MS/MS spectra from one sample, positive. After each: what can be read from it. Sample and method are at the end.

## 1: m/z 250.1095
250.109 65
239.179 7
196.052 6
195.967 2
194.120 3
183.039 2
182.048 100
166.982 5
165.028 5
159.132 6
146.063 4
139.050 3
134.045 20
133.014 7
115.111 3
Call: [M+H]+ of C11H15N5S; best candidate, uncertain: N-(3-methylbut-2-enyl)-2-methylsulfanyl-7H-purin-6-amine, CSc1nc(NCC=C(C)C)c2[nH]cnc2n1. This scan alone may not settle the call. (p = 0.51). RT = 271 s.
Peak formulas, by exact mass: 250.109 = C11H16N5S+ (precursor) | 182.048 = C6H8N5S+ | 134.045 = C5H4N5+
Ranked candidates for C11H15N5S [M+H]+: N-(3-methylbut-2-enyl)-2-methylsulfanyl-7H-purin-6-amine, CSc1nc(NCC=C(C)C)c2[nH]cnc2n1 (0.51) | something else (0.49)

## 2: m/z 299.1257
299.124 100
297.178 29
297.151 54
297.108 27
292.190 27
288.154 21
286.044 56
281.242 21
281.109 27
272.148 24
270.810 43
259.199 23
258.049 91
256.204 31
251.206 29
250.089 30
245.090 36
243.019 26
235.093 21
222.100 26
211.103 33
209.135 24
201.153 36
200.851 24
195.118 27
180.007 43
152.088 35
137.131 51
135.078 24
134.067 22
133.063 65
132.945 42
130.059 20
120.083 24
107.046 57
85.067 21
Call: Tentative composition C18H19O4+. Much of the strong signal is not assigned to this ion. RT = 273 s

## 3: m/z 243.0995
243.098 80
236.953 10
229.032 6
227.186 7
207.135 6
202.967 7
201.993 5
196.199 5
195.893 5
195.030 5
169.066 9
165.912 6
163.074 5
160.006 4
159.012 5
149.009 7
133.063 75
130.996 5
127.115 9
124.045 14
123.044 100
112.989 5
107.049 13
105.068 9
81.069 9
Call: Ion C15H15O3+, likely [M+H]+ of C15H14O3; structure open. This scan alone may not settle the call. (p = 0.86). RT = 274 s.
Peak formulas, by exact mass: 243.098 = C15H15O3+ (precursor) | 163.074 = C10H11O2+ | 133.063 = C9H9O+ | 123.044 = C7H7O2+ | 107.049 = C7H7O+ | 105.068 = C8H9+ | 81.069 = C6H9+
Ranked candidates for C15H14O3 [M+H]+: Equol, Oc1ccc(C2COc3cc(O)ccc3C2)cc1 (0.32) | 3-(3-hydroxyphenyl)-3,4-dihydro-2H-1-benzopyran-7-ol, Oc1cccc(C2COc3cc(O)ccc3C2)c1 (0.06) | something else (0.62)

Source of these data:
Source: Mus musculus
MS platform: maXis
Preparation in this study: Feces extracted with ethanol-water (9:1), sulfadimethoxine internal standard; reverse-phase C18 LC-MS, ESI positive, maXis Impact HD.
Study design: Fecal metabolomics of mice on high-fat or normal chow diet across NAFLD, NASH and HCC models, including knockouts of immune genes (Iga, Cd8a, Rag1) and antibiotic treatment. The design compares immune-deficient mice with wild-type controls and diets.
Sample metadata: method: reverse phase C18, ESI positive, maXis Impact HD; genotype: wild type; antibiotics: none; strain: C57Bl/6; treatment: normal chow diet; time: 6 months; extract: ethanol-water (9:1); material: feces
Dataset: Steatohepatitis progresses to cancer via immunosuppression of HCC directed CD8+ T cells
